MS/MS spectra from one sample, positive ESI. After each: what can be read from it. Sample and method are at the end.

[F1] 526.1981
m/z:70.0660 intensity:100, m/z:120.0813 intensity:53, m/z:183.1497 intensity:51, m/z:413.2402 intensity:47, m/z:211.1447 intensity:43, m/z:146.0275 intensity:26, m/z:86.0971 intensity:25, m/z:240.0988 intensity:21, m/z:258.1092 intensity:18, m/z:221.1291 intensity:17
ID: Small ions: 120.0813 C8H10N+, 86.0971 C5H12N+. No confident formula. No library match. Observed at 368 s.

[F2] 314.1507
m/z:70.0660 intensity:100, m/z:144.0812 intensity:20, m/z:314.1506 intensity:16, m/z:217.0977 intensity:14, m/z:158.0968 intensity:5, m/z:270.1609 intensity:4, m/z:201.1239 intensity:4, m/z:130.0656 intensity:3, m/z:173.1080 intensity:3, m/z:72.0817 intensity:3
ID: Tentatively O=C(O)C1Cc2c([nH]c3ccccc23)CN1C(=O)C1CCCN1 or a related isomer (C17H19N3O3, [M+H]+). (p = 0.52). Observed at 364 s.
Structure candidates for C17H19N3O3 [M+H]+, most likely first: O=C(O)C1Cc2c([nH]c3ccccc23)CN1C(=O)C1CCCN1 50%; something else 50%
Peaks: 70.0660 C4H8N+; 144.0812 C10H10N+; 158.0968 C11H12N+; 217.0977 C12H13N2O2+; 314.1506 precursor

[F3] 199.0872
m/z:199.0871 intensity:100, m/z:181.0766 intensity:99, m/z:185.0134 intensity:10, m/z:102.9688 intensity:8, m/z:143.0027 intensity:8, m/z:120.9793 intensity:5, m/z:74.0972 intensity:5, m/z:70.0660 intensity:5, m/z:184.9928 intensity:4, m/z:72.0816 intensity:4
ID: C12H11N2O+; most likely C12H10N2O as [M+H]+. No structure assigned. This scan alone may not settle the call. (p = 0.90). Observed at 346 s.
Peaks: 181.0766 C12H9N2+; 199.0871 precursor

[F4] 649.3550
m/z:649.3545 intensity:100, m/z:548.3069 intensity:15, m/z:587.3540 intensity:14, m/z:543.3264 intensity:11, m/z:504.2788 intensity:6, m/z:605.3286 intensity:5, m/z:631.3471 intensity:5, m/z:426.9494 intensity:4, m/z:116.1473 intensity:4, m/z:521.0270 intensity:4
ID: Tentatively CCC(C)C(NC(=O)C1CCCN1C(=O)C(N)C(C)C)C(=O)NC(C(=O)N1CCCC1C(=O)NC(C(=O)O)C(C)O)C(C)O or a related isomer (C29H50N6O9, [M+Na]+). This scan alone may not settle the call. (p = 0.51). Observed at 365 s.
Structure candidates for C29H50N6O9 [M+Na]+, most likely first: CCC(C)C(NC(=O)C1CCCN1C(=O)C(N)C(C)C)C(=O)NC(C(=O)N1CCCC1C(=O)NC(C(=O)O)C(C)O)C(C)O 17%; something else 83%
Peaks: 543.3264 C25H48N2NaO9+; 548.3069 C25H43N5NaO7+; 587.3540 C28H48N6NaO6+; 605.3286 C27H46N6NaO8+; 649.3545 precursor

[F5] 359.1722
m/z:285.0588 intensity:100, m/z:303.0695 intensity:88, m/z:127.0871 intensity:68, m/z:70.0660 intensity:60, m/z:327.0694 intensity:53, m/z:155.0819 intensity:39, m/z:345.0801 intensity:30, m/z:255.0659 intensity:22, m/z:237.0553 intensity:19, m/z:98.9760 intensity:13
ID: Small ions: 155.0819 C7H11N2O2+, 127.0871 C6H11N2O+. No confident formula. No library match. Observed at 365 s.

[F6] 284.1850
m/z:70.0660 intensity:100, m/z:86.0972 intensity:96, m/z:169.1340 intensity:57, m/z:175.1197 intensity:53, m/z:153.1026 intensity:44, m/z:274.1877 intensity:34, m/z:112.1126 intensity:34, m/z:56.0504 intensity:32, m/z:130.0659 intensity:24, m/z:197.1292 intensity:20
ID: Small ions: 112.1126 C7H14N+, 86.0972 C5H12N+. No confident formula. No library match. Observed at 347 s.

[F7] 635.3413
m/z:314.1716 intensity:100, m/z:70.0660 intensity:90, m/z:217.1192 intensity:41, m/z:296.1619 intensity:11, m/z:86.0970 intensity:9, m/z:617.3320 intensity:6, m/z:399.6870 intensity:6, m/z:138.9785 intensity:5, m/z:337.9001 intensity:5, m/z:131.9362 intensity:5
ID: C30H47N6O9+; most likely C30H46N6O9 as [M+H]+. No structure assigned. (p = 0.76). Observed at 345 s.
Structure candidates for C30H46N6O9 [M+H]+, most likely first: CC(C)CC(NC(=O)C1CCCN1C(=O)C1CCC(=O)N1)C(=O)N1CCCC1C(=O)N1CCCC1C(=O)NC(C(=O)O)C(C)O (in silico) 12%; something else 88%
Peaks: 70.0660 C4H8N+; 86.0970 C5H12N+; 217.1192 C9H17N2O4+; 296.1619 C14H22N3O4+; 314.1716 C14H24N3O5+; 617.3320 C30H45N6O8+

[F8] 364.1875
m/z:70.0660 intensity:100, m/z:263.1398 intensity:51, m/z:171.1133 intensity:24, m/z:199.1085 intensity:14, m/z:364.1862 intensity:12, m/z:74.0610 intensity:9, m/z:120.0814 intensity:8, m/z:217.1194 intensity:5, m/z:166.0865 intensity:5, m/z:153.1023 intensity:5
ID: [M+H]+ of C18H25N3O5; probably Thr-Pro-Phe, CC(O)C(N)C(=O)N1CCCC1C(=O)NC(Cc1ccccc1)C(=O)O or a near isomer. (p = 0.73). Observed at 360 s.
Structure candidates for C18H25N3O5 [M+H]+, most likely first: Thr-Pro-Phe, CC(O)C(N)C(=O)N1CCCC1C(=O)NC(Cc1ccccc1)C(=O)O 73%; something else 27%
Peaks: 70.0660 C4H8N+; 74.0610 C3H8NO+; 120.0814 C8H10N+; 153.1023 C8H13N2O+; 166.0865 C9H12NO2+; 171.1133 C8H15N2O2+; 199.1085 C9H15N2O3+; 217.1194 C9H17N2O4+; 263.1398 C14H19N2O3+; 364.1862 precursor

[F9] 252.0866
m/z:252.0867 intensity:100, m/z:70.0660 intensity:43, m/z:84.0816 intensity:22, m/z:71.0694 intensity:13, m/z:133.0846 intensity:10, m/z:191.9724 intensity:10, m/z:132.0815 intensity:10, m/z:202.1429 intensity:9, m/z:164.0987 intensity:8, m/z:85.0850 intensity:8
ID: Small ions: 132.0815 C9H10N+, 84.0816 C5H10N+. No confident formula. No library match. Observed at 369 s.

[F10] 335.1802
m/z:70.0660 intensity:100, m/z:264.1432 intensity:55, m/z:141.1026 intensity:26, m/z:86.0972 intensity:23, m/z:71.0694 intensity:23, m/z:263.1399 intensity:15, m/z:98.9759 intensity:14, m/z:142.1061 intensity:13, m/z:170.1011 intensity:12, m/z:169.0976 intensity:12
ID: Tentatively Ala-Pro-Phe, CC(N)C(=O)N1CCCC1C(=O)NC(Cc1ccccc1)C(=O)O or a related isomer (C17H23N3O4, [M+H]+). Class: Polypeptides. What was isolated is the M+1 isotope of that ion. (p = 0.69). Observed at 351 s.

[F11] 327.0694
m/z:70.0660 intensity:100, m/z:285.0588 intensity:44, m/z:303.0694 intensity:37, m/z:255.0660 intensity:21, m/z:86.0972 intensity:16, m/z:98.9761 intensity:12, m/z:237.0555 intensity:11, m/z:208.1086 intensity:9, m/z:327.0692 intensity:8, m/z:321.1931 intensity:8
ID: Losses from the precursor: C2H2O to 285.0588. Small ions: 86.0972 C5H12N+. No confident formula. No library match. Observed at 362 s.

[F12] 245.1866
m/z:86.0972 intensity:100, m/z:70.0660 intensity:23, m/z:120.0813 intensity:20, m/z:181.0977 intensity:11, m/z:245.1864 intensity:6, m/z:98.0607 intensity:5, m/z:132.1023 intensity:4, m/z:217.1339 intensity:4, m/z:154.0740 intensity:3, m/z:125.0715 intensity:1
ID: Tentatively Leucylleucine, CC(C)CC(N)C(=O)NC(CC(C)C)C(=O)O or a related isomer (C12H24N2O3, [M+H]+). (p = 0.50). Observed at 348 s.
Structure candidates for C12H24N2O3 [M+H]+, most likely first: Leucylleucine, CC(C)CC(N)C(=O)NC(CC(C)C)C(=O)O 50%; H-Leu-Ile-OH, CCC(C)C(NC(=O)C(N)CC(C)C)C(=O)O 5%; Isoleucylisoleucine, CCC(C)C(N)C(=O)NC(C(=O)O)C(C)CC 3%; H-Ile-Leu-OH, CCC(C)C(N)C(=O)NC(CC(C)C)C(=O)O 3%; something else 39%
Peaks: 70.0660 C4H8N+; 86.0972 C5H12N+; 98.0607 C5H8NO+; 120.0813 C8H10N+; 132.1023 C6H14NO2+; 245.1864 precursor

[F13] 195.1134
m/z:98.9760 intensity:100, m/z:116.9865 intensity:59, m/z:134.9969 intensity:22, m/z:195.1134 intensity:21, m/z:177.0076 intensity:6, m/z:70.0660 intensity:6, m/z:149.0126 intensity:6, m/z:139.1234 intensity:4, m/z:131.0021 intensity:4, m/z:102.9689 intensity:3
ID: Ion formula probably C10H15N2O2+. May be an in-source fragment. Some main peaks are unassigned, so the spectrum may be mixed. Observed at 361 s.

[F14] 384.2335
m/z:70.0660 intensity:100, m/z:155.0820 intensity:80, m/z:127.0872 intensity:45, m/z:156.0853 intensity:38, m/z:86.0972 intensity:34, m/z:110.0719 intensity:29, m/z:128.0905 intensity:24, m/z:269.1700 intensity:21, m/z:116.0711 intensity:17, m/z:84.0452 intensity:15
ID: Small ions: 155.0820 C7H11N2O2+, 127.0872 C6H11N2O+, 116.0711 C5H10NO2+, 110.0719 C5H8N3+, 86.0972 C5H12N+, 84.0452 C4H6NO+. No confident formula. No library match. Observed at 365 s.

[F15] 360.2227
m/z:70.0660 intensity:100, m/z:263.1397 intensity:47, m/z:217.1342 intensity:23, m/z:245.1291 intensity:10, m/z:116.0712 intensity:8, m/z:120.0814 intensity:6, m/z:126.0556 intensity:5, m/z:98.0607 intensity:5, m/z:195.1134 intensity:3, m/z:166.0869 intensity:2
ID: Small ions: 120.0814 C8H10N+, 116.0712 C5H10NO2+. No confident formula. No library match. Observed at 357 s.

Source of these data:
Species: Bacillus amyloliquefaciens
Acquired on: Q Exactive
Preparation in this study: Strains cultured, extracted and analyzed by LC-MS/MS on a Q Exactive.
This injection: strain: GZYCT-4
Dataset: Tiny Earth JGI strains Batch 1
MassIVE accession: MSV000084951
